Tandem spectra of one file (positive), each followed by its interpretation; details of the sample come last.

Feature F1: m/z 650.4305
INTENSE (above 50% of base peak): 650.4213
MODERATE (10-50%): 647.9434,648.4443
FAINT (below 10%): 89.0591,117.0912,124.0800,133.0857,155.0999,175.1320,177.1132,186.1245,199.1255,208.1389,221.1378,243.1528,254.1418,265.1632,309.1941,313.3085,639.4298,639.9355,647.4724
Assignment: Fragments with one fitting formula: 133.0857 C6H13O3+, 117.0912 C6H13O2+, 89.0591 C4H9O2+. Commonly read as 133.0857 (polyethylene glycol unit), 89.0591 (polyethylene glycol unit), though other structures fit. No formula scored well. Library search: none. Retention time: 7.4 min.

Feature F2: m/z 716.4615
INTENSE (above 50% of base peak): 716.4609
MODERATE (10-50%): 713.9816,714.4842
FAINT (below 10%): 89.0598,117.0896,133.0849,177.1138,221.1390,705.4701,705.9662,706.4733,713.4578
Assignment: Best ion formula, uncertain: C34H70NO12S+. This scan alone may not settle the call. Retention time: 7.4 min.

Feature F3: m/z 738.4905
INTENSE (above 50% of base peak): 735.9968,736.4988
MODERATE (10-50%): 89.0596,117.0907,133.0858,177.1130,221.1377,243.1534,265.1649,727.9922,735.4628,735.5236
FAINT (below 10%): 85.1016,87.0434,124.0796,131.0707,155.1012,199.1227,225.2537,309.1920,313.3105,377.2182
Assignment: Fragments with one fitting formula: 133.0858 C6H13O3+, 131.0707 C6H11O3+, 117.0907 C6H13O2+, 89.0596 C4H9O2+, 87.0434 C4H7O2+, 85.1016 C6H13+. Commonly read as 133.0858 (polyethylene glycol unit), 89.0596 (polyethylene glycol unit), though other structures fit. No formula scored well. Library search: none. Retention time: 7.3 min.

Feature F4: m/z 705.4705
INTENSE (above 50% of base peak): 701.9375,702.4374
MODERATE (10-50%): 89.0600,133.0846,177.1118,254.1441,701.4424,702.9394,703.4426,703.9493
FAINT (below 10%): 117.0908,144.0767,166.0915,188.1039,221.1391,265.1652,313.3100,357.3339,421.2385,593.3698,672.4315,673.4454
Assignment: Fragments with one fitting formula: 144.0767 C5H10N3O2+, 117.0908 C6H13O2+, 89.0600 C4H9O2+. Commonly read as 89.0600 (polyethylene glycol unit), though other structures fit. No formula scored well. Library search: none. Retention time: 7.4 min.

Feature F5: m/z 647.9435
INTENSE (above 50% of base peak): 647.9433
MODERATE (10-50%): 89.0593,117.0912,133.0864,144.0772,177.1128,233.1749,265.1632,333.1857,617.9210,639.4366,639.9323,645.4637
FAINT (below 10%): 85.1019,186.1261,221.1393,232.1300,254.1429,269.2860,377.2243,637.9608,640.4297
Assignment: Fragments with one fitting formula: 133.0864 C6H13O3+, 117.0912 C6H13O2+, 89.0593 C4H9O2+. Commonly read as 133.0864 (polyethylene glycol unit), 89.0593 (polyethylene glycol unit), though other structures fit. No formula scored well. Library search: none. Retention time: 7.4 min.

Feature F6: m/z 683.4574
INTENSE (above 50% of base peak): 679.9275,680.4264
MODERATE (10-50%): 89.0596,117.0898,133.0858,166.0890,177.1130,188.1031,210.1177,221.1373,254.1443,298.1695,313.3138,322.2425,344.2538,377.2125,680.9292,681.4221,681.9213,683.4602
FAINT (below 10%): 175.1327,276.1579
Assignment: Fragments with one fitting formula: 133.0858 C6H13O3+, 89.0596 C4H9O2+. Commonly read as 133.0858 (polyethylene glycol unit), 89.0596 (polyethylene glycol unit), though other structures fit. No formula scored well. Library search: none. Retention time: 7.4 min.

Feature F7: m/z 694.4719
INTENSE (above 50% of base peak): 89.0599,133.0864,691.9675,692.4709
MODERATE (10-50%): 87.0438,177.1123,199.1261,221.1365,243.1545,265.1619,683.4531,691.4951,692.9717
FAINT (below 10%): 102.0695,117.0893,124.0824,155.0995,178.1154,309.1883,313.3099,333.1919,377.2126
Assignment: Fragments with one fitting formula: 133.0864 C6H13O3+, 89.0599 C4H9O2+, 87.0438 C4H7O2+. Commonly read as 133.0864 (polyethylene glycol unit), 89.0599 (polyethylene glycol unit), though other structures fit. No formula scored well. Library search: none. Retention time: 7.4 min.

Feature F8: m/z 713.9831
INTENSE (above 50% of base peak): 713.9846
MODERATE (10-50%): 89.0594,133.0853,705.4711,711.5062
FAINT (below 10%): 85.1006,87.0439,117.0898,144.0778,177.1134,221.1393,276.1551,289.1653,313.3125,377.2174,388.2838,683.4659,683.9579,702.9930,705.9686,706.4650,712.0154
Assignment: Fragments with one fitting formula: 89.0594 C4H9O2+, 87.0439 C4H7O2+, 85.1006 C6H13+. Commonly read as 89.0594 (polyethylene glycol unit), though other structures fit. No formula scored well. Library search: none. Retention time: 7.4 min.

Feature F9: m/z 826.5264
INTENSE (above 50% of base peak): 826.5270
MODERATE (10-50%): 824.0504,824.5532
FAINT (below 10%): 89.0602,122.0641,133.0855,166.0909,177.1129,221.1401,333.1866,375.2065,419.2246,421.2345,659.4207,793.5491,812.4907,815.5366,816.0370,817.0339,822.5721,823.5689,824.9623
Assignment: Fragments with one fitting formula: 133.0855 C6H13O3+, 89.0602 C4H9O2+. Commonly read as 89.0602 (polyethylene glycol unit), though other structures fit. No formula scored well. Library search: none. Retention time: 7.3 min.

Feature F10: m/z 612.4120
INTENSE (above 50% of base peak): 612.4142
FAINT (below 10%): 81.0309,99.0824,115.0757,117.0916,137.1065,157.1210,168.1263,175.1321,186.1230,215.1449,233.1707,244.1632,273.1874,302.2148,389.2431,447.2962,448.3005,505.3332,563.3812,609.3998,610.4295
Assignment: Fragments with one fitting formula: 137.1065 C8H13N2+, 115.0757 C6H11O2+. No formula scored well. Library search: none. Retention time: 7.3 min.

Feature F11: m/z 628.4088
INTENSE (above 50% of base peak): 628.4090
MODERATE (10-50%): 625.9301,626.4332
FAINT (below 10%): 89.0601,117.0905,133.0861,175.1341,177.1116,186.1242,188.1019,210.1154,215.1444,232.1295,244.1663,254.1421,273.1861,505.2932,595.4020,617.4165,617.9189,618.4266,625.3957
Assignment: Best ion formula, uncertain: C30H62NO10S+. This scan alone may not settle the call. Retention time: 7.4 min.

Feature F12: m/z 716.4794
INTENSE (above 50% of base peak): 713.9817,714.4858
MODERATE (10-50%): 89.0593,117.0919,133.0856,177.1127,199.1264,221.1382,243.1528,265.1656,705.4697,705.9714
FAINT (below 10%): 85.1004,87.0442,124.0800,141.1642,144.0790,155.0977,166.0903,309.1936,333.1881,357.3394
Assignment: Fragments with one fitting formula: 133.0856 C6H13O3+, 89.0593 C4H9O2+. Commonly read as 133.0856 (polyethylene glycol unit), 89.0593 (polyethylene glycol unit), though other structures fit. No formula scored well. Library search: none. Retention time: 7.3 min.

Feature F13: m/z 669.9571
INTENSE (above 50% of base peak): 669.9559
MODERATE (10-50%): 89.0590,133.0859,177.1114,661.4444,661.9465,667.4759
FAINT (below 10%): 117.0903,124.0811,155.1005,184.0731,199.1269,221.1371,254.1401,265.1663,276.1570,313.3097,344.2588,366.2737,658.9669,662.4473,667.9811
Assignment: Fragments with one fitting formula: 133.0859 C6H13O3+, 89.0590 C4H9O2+. Commonly read as 133.0859 (polyethylene glycol unit), 89.0590 (polyethylene glycol unit), though other structures fit. No formula scored well. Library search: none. Retention time: 7.4 min.

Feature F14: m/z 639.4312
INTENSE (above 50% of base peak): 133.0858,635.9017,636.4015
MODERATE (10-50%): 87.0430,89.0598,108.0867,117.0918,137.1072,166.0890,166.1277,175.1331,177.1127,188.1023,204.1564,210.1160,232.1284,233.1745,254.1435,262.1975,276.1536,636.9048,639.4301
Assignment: Fragments with one fitting formula: 137.1072 C8H13N2+, 133.0858 C6H13O3+, 89.0598 C4H9O2+. Commonly read as 133.0858 (polyethylene glycol unit), 89.0598 (polyethylene glycol unit), though other structures fit. No formula scored well. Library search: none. Retention time: 7.4 min.

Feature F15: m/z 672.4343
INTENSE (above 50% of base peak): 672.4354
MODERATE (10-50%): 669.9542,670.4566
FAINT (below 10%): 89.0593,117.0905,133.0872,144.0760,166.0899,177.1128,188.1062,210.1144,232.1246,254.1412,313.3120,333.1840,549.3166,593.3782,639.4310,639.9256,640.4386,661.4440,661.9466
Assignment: Fragments with one fitting formula: 144.0760 C5H10N3O2+, 117.0905 C6H13O2+, 89.0593 C4H9O2+. No formula scored well. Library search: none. Retention time: 7.4 min.

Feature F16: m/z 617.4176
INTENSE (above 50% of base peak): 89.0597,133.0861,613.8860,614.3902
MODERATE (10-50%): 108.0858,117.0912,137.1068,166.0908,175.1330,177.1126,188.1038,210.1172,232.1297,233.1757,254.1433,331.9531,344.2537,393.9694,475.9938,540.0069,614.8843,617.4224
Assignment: Fragments with one fitting formula: 137.1068 C8H13N2+, 133.0861 C6H13O3+, 117.0912 C6H13O2+, 89.0597 C4H9O2+. Commonly read as 133.0861 (polyethylene glycol unit), 89.0597 (polyethylene glycol unit), though other structures fit. No formula scored well. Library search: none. Retention time: 7.4 min.

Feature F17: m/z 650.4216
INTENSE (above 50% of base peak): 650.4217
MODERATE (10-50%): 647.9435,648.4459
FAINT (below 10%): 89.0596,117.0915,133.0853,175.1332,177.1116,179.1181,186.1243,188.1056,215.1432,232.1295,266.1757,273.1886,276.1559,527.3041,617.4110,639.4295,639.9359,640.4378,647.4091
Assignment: Fragments with one fitting formula: 117.0915 C6H13O2+, 89.0596 C4H9O2+. No formula scored well. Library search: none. Retention time: 7.4 min.

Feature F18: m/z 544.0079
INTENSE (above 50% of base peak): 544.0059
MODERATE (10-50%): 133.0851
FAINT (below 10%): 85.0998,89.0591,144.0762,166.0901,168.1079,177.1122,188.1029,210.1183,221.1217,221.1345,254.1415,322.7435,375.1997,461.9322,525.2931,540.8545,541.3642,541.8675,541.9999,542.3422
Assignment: Fragments with one fitting formula: 144.0762 C5H10N3O2+, 89.0591 C4H9O2+. Commonly read as 89.0591 (polyethylene glycol unit), though other structures fit. No formula scored well. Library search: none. Retention time: 7.3 min.

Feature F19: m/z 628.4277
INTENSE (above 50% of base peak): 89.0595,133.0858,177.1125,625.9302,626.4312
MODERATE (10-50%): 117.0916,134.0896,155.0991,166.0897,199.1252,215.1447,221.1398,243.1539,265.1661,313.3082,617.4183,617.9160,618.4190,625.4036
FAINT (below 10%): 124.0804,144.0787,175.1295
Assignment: Fragments with one fitting formula: 133.0858 C6H13O3+, 89.0595 C4H9O2+. Commonly read as 133.0858 (polyethylene glycol unit), 89.0595 (polyethylene glycol unit), though other structures fit. No formula scored well. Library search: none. Retention time: 7.4 min.

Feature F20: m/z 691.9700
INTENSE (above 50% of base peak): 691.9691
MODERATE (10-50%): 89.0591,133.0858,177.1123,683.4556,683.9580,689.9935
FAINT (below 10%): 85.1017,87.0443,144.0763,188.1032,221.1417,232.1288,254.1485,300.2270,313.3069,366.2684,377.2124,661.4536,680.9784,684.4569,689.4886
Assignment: Fragments with one fitting formula: 144.0763 C5H10N3O2+, 133.0858 C6H13O3+, 89.0591 C4H9O2+, 87.0443 C4H7O2+, 85.1017 C6H13+. Commonly read as 133.0858 (polyethylene glycol unit), 89.0591 (polyethylene glycol unit), though other structures fit. No formula scored well. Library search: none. Retention time: 7.4 min.

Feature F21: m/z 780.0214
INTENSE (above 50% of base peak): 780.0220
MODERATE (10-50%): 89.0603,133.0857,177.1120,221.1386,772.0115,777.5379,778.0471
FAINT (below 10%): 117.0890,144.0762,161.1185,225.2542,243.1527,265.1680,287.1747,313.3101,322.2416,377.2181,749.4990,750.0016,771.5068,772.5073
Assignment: Fragments with one fitting formula: 144.0762 C5H10N3O2+, 133.0857 C6H13O3+. Commonly read as 133.0857 (polyethylene glycol unit), though other structures fit. No formula scored well. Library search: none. Retention time: 7.3 min.

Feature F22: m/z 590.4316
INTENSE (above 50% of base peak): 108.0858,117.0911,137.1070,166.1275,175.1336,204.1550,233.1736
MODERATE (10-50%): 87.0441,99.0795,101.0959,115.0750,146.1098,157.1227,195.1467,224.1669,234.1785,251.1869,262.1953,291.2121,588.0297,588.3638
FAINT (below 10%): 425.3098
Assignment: Fragments with one fitting formula: 157.1227 C9H17O2+, 137.1070 C8H13N2+, 117.0911 C6H13O2+, 115.0750 C6H11O2+, 101.0959 C6H13O+, 87.0441 C4H7O2+. No formula scored well. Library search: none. Retention time: 7.3 min.
